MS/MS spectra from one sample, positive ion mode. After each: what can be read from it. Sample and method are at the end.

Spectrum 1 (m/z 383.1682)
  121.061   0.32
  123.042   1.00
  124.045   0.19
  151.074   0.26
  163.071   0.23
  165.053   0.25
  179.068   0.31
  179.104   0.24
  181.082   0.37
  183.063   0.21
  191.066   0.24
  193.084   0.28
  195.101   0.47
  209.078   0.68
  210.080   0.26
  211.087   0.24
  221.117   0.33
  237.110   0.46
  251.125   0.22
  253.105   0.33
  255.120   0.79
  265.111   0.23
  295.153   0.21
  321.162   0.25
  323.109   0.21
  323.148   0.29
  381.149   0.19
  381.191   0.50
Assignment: Neutral losses: C5H8O4 to 251.125, C6H10O4 to 237.110. C17H28NaO8+; most likely C17H28O8 as [M+Na]+. No structure assigned. A better scan would help confirm this. Retention 10.4 min.

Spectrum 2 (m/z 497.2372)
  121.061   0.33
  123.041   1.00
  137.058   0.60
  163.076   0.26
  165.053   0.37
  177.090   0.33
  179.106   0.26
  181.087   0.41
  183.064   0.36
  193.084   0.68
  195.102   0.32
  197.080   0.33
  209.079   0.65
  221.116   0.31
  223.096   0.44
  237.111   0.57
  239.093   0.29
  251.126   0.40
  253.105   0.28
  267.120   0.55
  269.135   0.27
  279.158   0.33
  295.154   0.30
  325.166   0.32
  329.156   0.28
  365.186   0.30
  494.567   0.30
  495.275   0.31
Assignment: C23H38NaO10+; most likely C23H38O10 as [M+Na]+. No structure assigned. A better scan would help confirm this. Retention 10.6 min.

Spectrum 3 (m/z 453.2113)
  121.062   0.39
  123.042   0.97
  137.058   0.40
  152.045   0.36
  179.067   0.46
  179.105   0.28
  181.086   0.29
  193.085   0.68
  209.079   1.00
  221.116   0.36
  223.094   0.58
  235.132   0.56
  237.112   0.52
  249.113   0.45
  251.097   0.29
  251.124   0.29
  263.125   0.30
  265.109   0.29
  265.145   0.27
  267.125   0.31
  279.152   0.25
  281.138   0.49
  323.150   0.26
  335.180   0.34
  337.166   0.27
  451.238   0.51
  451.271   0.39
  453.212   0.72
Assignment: C21H34NaO9+; most likely C21H34O9 as [M+Na]+. No structure assigned. Retention 10.6 min.

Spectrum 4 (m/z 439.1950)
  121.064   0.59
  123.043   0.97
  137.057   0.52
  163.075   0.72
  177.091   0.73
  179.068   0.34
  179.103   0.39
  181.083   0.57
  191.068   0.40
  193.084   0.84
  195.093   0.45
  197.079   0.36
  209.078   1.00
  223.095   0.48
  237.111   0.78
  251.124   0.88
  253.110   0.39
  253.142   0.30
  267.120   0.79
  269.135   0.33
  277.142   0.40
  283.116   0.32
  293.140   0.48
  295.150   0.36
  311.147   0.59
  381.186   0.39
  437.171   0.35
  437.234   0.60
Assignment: Neutral losses: C6H10O5 to 277.142. Retention 10.7 min.

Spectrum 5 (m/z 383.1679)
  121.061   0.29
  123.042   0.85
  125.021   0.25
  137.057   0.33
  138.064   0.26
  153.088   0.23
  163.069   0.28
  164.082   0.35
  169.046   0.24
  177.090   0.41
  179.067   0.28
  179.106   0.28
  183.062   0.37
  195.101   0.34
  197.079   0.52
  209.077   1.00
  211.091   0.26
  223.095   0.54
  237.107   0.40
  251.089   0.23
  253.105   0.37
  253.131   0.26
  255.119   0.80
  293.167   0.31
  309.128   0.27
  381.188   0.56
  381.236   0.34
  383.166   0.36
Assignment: Tentative composition C17H28NaO8+. A better scan would help confirm this. Retention 10.9 min.

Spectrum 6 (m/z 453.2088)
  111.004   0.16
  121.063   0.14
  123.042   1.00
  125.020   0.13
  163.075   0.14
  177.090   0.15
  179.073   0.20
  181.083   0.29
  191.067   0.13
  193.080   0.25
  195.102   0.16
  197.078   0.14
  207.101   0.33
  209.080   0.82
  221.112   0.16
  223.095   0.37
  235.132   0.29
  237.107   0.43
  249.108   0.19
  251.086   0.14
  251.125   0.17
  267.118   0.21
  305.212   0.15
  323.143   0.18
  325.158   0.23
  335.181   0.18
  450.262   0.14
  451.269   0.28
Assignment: Tentative composition C21H34NaO9+. A better scan would help confirm this. Retention 11.3 min.

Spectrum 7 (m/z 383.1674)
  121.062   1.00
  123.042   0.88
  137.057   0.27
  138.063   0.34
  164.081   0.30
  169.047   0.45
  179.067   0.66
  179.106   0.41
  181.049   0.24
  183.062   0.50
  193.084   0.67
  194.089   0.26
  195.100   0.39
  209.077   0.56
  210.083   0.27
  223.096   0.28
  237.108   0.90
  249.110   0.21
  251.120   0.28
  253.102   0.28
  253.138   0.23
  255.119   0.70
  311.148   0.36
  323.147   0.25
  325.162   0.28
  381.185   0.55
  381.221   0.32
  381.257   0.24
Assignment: Neutral losses: C6H10O4 to 237.108. Retention 11.4 min.

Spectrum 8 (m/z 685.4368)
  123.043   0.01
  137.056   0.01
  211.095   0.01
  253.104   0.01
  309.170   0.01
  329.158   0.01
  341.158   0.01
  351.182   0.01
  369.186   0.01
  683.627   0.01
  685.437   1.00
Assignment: The ion is C42H63NaO4P+. This ion alone may not settle the call. Retention 11.6 min.

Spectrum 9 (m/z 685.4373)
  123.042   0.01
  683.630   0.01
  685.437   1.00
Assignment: The ion is C42H63NaO4P+. This ion alone may not settle the call. Retention 11.7 min.

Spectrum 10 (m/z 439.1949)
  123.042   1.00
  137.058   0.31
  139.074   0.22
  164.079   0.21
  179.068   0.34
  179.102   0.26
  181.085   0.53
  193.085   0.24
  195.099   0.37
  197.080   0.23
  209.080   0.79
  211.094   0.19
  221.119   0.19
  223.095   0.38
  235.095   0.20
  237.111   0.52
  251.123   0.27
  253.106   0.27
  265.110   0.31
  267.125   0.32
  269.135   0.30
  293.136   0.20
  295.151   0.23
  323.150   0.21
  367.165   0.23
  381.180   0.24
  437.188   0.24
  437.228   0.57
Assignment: Neutral losses: C6H10O4 to 293.136. Retention 11.8 min.

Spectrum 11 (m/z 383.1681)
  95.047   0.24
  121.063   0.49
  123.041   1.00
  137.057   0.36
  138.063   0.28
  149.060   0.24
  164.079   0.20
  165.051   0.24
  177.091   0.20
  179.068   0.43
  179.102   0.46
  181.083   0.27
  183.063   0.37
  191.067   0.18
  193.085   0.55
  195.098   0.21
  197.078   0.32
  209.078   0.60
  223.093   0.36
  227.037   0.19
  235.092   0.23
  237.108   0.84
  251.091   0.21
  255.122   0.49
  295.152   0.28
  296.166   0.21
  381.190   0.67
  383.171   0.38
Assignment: Tentative composition C17H28NaO8+. A better scan would help confirm this. Retention 12.0 min.

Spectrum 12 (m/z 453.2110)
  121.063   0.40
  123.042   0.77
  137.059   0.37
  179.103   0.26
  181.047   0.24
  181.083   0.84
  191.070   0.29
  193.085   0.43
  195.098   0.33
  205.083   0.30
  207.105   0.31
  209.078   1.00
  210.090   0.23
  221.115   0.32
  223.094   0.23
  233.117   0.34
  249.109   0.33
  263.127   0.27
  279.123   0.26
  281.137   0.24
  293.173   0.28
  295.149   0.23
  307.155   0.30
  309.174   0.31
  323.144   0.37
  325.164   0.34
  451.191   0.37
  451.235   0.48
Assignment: Tentative composition C21H34NaO9+. A better scan would help confirm this. Retention 12.0 min.

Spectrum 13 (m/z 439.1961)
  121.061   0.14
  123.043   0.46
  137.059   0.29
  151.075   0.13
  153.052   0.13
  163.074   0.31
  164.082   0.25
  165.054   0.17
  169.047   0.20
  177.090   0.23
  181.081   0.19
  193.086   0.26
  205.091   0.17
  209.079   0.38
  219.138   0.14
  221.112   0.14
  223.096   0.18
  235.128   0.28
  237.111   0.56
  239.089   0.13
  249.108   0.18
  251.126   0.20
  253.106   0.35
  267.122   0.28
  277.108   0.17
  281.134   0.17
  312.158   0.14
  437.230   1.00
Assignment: Small ions: 164.082 C8H10N3O+. Retention 12.3 min.

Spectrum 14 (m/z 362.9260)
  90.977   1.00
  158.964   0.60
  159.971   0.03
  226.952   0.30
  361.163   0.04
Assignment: Reads as salt cluster ion (C5H5O10Na6+). Retention 12.3 min.

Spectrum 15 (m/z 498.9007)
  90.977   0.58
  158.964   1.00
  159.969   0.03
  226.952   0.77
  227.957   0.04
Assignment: Reads as salt cluster ion (C7H3O10F6Na6+). Retention 12.3 min.

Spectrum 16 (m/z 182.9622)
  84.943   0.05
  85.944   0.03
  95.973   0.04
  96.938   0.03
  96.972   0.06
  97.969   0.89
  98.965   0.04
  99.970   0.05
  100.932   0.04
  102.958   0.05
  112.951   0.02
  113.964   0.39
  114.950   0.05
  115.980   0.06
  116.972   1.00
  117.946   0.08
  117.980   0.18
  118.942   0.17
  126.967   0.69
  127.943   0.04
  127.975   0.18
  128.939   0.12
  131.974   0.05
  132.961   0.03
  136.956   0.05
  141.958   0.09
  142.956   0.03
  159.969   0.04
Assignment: Reads as inorganic or metal-containing ion. Retention 12.4 min.

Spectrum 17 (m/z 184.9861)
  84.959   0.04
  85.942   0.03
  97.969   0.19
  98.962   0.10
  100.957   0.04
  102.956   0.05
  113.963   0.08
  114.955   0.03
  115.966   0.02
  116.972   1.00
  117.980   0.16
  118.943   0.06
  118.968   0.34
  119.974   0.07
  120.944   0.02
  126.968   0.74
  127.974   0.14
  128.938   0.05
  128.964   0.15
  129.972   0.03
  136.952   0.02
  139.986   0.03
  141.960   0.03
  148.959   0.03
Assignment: Reads as inorganic or metal-containing ion. Retention 12.4 min.

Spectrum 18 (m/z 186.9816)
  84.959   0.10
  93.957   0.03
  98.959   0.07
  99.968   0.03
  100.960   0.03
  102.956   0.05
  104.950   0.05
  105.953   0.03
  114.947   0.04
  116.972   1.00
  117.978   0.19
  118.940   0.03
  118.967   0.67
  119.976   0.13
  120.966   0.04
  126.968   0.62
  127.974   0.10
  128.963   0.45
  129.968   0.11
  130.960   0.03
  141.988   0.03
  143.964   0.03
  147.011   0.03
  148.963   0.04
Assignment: Reads as inorganic or metal-containing ion. Retention 12.4 min.

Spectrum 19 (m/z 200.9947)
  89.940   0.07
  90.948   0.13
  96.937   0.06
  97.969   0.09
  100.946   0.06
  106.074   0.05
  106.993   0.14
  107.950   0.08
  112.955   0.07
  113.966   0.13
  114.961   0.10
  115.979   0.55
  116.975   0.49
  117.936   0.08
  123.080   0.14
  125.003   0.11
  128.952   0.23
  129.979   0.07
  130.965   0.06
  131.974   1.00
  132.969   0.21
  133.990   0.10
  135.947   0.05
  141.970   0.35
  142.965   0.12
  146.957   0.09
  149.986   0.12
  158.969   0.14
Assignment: Reads as inorganic or metal-containing ion. Retention 12.6 min.

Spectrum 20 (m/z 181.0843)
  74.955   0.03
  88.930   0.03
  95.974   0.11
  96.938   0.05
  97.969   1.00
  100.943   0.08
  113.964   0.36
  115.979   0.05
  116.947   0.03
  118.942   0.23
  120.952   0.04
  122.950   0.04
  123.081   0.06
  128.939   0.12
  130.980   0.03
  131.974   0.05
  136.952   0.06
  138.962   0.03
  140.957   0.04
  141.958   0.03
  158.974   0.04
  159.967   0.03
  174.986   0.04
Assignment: Reads as inorganic or metal-containing ion. Retention 12.7 min.

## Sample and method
Mass spectrometer: maXis
Preparation in this study: Fatty acids chemically coupled to amines; crude mixtures analysed by LC-MS/MS on a Bruker maXis Q-ToF in positive mode, Kinetex polar C18 column, water/acetonitrile with 0.1% formic acid gradient.
Run type: standard
Material: synthetic N-acyl amide mixture from C9:0 fatty acid
Method: LC-MS/MS positive mode, maXis Q-ToF
Data set: Synthetic mixtures of acyl amides
MassIVE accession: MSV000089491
